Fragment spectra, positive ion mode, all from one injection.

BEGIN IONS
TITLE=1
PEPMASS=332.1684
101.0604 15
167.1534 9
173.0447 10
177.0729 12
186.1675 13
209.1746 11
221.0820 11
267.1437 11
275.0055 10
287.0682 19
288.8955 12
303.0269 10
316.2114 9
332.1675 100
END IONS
Best ion formula, uncertain: C13H27NNaO7+. This ion alone may not settle the call. Elutes at 2.2 min.

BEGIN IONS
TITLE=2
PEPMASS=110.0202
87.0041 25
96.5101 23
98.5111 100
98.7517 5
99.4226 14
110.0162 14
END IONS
Likely magnesium adduct ion: MgC2H4N3O+. This scan alone may not settle the call. Elutes at 2.2 min.

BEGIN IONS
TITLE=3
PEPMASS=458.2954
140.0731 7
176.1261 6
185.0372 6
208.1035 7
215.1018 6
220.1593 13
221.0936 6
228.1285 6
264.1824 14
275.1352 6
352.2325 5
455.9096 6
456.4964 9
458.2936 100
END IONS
Best ion formula, uncertain: C20H44NO10+. This scan alone may not settle the call. Elutes at 2.3 min.

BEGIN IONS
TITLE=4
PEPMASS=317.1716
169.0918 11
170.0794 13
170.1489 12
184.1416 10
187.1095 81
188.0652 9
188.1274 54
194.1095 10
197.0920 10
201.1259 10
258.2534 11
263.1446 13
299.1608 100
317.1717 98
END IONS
Best ion formula, uncertain: C14H25N2O6+. This scan alone may not settle the call. Elutes at 2.3 min.
Possible structures for C14H24N2O6 [M+H]+ (probability): Mycosporine-lysine, COC1=C(NCCCCC(N)C(=O)O)CC(O)(CO)CC1=O, p=0.10 | none of these, p=0.90
Peak formulas, by exact mass: m/z 317.1717 C14H25N2O6+ (precursor) | m/z 299.1608 C14H23N2O5+ loss of H2O | m/z 197.0920 C9H13N2O3+ | m/z 188.1274 C9H18NO3+ | m/z 170.0794 C8H12NO3+

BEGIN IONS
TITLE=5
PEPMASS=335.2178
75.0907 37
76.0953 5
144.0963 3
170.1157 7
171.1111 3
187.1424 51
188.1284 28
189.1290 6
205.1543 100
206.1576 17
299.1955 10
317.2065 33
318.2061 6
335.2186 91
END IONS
Tentatively CC(C)(CO)C(O)C(=O)NCCCNC(=O)C(O)C(C)(C)CO (C15H30N2O6, [M+H]+). Elutes at 2.3 min.
Possible structures for C15H30N2O6 [M+H]+ (probability): CC(C)(CO)C(O)C(=O)NCCCNC(=O)C(O)C(C)(C)CO, p=0.68 | CC(C)(CO)CC(=O)NCC(O)CNC(=O)C(O)C(C)(C)CO, p=0.06 | none of these, p=0.26
Peak formulas, by exact mass: m/z 335.2186 C15H31N2O6+ (precursor) | m/z 317.2065 C15H29N2O5+ loss of H2O | m/z 299.1955 C15H27N2O4+ loss of 2 H2O | m/z 205.1543 C9H21N2O3+ | m/z 188.1284 C9H18NO3+ | m/z 187.1424 C9H19N2O2+ | m/z 170.1157 C9H16NO2+ | m/z 75.0907 C3H11N2+

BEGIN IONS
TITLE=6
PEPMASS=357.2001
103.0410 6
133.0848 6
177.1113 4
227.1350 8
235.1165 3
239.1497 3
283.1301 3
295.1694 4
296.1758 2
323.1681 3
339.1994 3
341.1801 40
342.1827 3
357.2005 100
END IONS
Tentatively CC(C)(CO)C(O)C(=O)NCCCNC(=O)C(O)C(C)(C)CO (C15H30N2O6, [M+Na]+). This ion alone may not settle the call. Elutes at 2.3 min.
Peak formulas, by exact mass: m/z 357.2005 C15H30N2NaO6+ (precursor) | m/z 235.1165 C10H19O6+ | m/z 227.1350 C9H20N2NaO3+ | m/z 177.1113 C8H17O4+ | m/z 133.0848 C6H13O3+

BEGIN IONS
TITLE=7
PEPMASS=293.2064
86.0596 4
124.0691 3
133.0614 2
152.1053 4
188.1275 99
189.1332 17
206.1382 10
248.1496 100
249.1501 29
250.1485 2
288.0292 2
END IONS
Neutral losses: C2H7N to 248.1496. Tentative formulas, best first: C13H29N2O5+ (61% of fragment height). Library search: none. Elutes at 2.4 min.

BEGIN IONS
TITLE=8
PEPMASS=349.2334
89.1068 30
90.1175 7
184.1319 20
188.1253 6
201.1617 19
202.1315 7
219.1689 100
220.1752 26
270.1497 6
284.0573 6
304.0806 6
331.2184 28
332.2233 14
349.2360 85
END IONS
Best ion formula, uncertain: C21H33O4+. This scan alone may not settle the call. Some main peaks are unassigned, so the spectrum may be mixed. Elutes at 2.4 min.

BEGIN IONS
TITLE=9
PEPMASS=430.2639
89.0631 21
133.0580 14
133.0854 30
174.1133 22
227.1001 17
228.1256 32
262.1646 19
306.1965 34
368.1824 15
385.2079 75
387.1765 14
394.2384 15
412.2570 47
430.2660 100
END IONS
Neutral losses: C2H7N to 385.2079. Formula: undetermined. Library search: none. Elutes at 2.4 min.

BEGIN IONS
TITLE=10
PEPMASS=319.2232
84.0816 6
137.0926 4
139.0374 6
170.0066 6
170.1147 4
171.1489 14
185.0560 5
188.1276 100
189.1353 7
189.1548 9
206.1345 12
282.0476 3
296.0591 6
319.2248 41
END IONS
Fragments with one fitting formula: 84.0816 C5H10N+. Tentative formulas, best first: C15H31N2O5+ (59% of fragment height). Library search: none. Elutes at 2.5 min.

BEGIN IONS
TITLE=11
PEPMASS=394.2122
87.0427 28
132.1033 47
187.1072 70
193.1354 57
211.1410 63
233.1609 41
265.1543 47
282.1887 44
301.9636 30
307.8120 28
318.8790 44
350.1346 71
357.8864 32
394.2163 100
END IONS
Fragments with one fitting formula: 132.1033 C6H14NO2+, 87.0427 C4H7O2+. Formula: undetermined. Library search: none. Elutes at 2.5 min.

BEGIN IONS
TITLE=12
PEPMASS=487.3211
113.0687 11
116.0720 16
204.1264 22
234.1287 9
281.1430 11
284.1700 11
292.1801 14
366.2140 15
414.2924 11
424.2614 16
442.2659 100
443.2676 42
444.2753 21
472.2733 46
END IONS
Neutral losses: C2H7N to 442.2659. Fragments with one fitting formula: 116.0720 C5H10NO2+. Formula: undetermined. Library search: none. Elutes at 2.5 min.

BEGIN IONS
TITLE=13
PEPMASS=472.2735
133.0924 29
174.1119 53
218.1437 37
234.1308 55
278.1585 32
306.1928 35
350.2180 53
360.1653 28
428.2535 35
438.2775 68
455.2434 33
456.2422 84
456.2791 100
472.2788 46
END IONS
Neutral losses: NH3 to 455.2434. Formula: undetermined. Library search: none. Elutes at 2.5 min.

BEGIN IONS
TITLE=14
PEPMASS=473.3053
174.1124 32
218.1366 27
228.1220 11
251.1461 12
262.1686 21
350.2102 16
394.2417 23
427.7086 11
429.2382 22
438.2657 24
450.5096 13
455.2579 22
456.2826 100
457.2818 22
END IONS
Best ion formula, uncertain: C20H45N2O10+. This ion alone may not settle the call. Elutes at 2.6 min.
Peak formulas, by exact mass: m/z 456.2826 C20H42NO10+ loss of NH3 | m/z 438.2657 C20H40NO9+ loss of H2O + NH3 | m/z 394.2417 C18H36NO8+ loss of C2H9NO2 | m/z 251.1461 C11H23O6+ | m/z 228.1220 C11H18NO4+ | m/z 218.1366 C10H20NO4+ | m/z 174.1124 C8H16NO3+

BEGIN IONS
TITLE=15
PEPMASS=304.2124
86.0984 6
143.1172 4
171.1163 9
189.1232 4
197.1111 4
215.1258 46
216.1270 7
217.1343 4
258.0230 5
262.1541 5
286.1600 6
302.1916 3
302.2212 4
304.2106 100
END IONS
C15H30NO5+; most likely C15H30NO5 as [M]+. No structure assigned. This scan alone may not settle the call. Elutes at 2.6 min.
Possible structures for C15H30NO5 [M]+ (probability): C[N+](C)(CCO)CCOC(=O)CCCCCCCC(=O)O (in silico), p=0.13 | none of these, p=0.87
Peak formulas, by exact mass: m/z 304.2106 C15H30NO5+ (precursor) | m/z 215.1258 C11H19O4+ loss of C4H11NO | m/z 171.1163 C13H15+

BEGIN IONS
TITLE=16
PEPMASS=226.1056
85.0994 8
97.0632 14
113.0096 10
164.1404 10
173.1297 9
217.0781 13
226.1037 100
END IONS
The ion is C9H17NNaO4+. This ion alone may not settle the call. Elutes at 2.7 min.

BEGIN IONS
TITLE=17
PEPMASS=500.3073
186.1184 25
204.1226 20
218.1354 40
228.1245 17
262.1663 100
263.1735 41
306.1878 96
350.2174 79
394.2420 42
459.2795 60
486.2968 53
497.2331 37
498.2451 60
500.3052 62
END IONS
Best ion formula, uncertain: C22H46NO11+. This ion alone may not settle the call. Elutes at 2.7 min.
Peak formulas, by exact mass: m/z 500.3052 C22H46NO11+ (precursor) | m/z 459.2795 C20H43O11+ loss of C2H3N | m/z 394.2420 C18H36NO8+ | m/z 350.2174 C16H32NO7+ | m/z 306.1878 C14H28NO6+ | m/z 262.1663 C12H24NO5+ | m/z 228.1245 C11H18NO4+ | m/z 204.1226 C9H18NO4+

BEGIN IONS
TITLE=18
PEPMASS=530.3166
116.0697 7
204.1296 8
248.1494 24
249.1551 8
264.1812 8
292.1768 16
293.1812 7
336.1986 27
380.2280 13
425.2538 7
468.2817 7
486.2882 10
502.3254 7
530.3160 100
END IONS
Neutral losses: CO to 502.3254. Fragments with one fitting formula: 116.0697 C5H10NO2+. Formula: undetermined. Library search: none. Elutes at 2.7 min.

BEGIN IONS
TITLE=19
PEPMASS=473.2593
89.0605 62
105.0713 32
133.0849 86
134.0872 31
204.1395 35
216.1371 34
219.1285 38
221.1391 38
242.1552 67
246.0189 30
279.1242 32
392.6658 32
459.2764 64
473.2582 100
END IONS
Best ion formula, uncertain: C20H41O12+. This scan alone may not settle the call. Some main peaks are unassigned, so the spectrum may be mixed. Elutes at 2.7 min.

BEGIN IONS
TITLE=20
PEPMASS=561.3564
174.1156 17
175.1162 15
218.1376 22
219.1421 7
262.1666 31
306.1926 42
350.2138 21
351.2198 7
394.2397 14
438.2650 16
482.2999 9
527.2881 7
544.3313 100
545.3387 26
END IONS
Best ion formula, uncertain: C24H53N2O12+. Elutes at 2.8 min.
Possible structures for C24H49NO12 [M+NH4]+ (probability): CC(=O)NCCOCCOCCOCCOCCOCCOCCOCCOCCOCCOCCO (in silico), p=0.12 | CC(=O)N(CCOCCOCCOCCOCCO)CCOCCOCCOCCOCCOCCO (in silico), p=0.04 | none of these, p=0.84
Peak formulas, by exact mass: m/z 544.3313 C24H50NO12+ loss of NH3 | m/z 482.2999 C22H44NO10+ loss of C2H9NO2 | m/z 306.1926 C14H28NO6+ | m/z 262.1666 C12H24NO5+ | m/z 218.1376 C10H20NO4+

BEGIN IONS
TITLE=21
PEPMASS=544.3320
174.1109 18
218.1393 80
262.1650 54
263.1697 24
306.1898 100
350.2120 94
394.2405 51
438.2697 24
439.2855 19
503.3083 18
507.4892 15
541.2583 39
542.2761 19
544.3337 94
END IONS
Best ion formula, uncertain: C24H50NO12+. This ion alone may not settle the call. Elutes at 2.8 min.
Peak formulas, by exact mass: m/z 544.3337 C24H50NO12+ (precursor) | m/z 503.3083 C22H47O12+ loss of C2H3N | m/z 439.2855 C21H43O9+ | m/z 438.2697 C20H40NO9+ | m/z 394.2405 C18H36NO8+ | m/z 306.1898 C14H28NO6+ | m/z 262.1650 C12H24NO5+ | m/z 218.1393 C10H20NO4+ | m/z 174.1109 C8H16NO3+

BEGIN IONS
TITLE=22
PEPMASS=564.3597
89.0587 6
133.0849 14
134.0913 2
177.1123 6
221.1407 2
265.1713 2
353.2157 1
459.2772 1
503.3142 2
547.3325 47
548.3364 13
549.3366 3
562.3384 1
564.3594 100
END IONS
Tentatively dodecaethylene glycol, OCCOCCOCCOCCOCCOCCOCCOCCOCCOCCOCCOCCO (C24H50O13, [M+NH4]+). Elutes at 2.9 min.
Possible structures for C24H50O13 [M+NH4]+ (probability): dodecaethylene glycol, OCCOCCOCCOCCOCCOCCOCCOCCOCCOCCOCCOCCO, p=0.58 | none of these, p=0.42
Peak formulas, by exact mass: m/z 564.3594 C24H54NO13+ (precursor) | m/z 547.3325 C24H51O13+ loss of NH3 | m/z 177.1123 C8H17O4+ | m/z 133.0849 C6H13O3+ | m/z 89.0587 C4H9O2+

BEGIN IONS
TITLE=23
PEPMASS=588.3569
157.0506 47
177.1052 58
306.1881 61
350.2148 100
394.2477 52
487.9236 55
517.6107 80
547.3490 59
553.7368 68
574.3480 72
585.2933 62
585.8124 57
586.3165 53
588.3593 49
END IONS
Best ion formula, uncertain: C26H54NO13+. This ion alone may not settle the call. Elutes at 2.9 min.

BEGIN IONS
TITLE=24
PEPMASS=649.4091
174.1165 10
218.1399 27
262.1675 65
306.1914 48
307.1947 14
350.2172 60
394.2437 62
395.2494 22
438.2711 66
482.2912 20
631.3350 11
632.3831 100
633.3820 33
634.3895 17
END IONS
Best ion formula, uncertain: C28H61N2O14+. Elutes at 2.9 min.
Possible structures for C28H57NO14 [M+NH4]+ (probability): CC(=O)NCCOCCOCCOCCOCCOCCOCCOCCOCCOCCOCCOCCOCCO (in silico), p=0.09 | CC(=O)N(CCOCCOCCOCCOCCOCCO)CCOCCOCCOCCOCCOCCOCCO (in silico), p=0.04 | none of these, p=0.87
Peak formulas, by exact mass: m/z 633.3820 C27H57N2O14+ loss of CH4 | m/z 632.3831 C28H58NO14+ loss of NH3 | m/z 350.2172 C16H32NO7+ | m/z 306.1914 C14H28NO6+ | m/z 218.1399 C10H20NO4+

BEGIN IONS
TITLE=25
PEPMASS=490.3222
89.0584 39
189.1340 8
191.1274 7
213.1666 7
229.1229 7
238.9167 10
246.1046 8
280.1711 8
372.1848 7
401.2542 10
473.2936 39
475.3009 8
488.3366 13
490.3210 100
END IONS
Neutral losses: NH3 to 473.2936. Fragments with one fitting formula: 89.0584 C4H9O2+. Possible markers: 89.0584 (polyethylene glycol unit). Formula: undetermined. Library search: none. Elutes at 3.0 min.

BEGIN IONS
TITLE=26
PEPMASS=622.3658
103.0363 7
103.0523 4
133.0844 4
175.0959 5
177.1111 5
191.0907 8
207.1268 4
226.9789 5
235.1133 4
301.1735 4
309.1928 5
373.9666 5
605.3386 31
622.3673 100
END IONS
Neutral losses: NH3 to 605.3386. Tentative formulas, best first: C32H52N3O9+ (78% of fragment height). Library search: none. Elutes at 3.0 min.

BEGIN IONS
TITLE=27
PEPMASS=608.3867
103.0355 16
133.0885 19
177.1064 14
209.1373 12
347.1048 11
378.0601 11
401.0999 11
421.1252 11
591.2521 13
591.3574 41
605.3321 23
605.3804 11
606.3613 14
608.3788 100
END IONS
Best ion formula, uncertain: C26H58NO14+. This scan alone may not settle the call. Some main peaks are unassigned, so the spectrum may be mixed. Elutes at 3.0 min.

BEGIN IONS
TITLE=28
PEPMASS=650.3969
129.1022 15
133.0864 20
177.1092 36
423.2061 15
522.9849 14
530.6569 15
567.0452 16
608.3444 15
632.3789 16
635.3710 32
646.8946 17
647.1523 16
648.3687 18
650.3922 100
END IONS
Neutral losses: C3H6 to 608.3444. Formula: undetermined. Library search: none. Elutes at 3.0 min.

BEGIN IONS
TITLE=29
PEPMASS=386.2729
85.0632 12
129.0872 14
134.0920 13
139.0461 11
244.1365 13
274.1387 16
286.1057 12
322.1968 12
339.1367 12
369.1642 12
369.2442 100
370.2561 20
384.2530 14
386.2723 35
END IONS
Neutral losses: NH3 to 369.2442. Tentative formulas, best first: C21H40NO3S+ (51% of fragment height). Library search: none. Elutes at 3.0 min.

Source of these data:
Sample origin: Homo sapiens
Acquired on: maXis
Preparation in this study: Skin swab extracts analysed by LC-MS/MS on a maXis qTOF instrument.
This injection: material: skin swab extract
Title: skin swabs
Keywords: skin swabs, lesions
Repository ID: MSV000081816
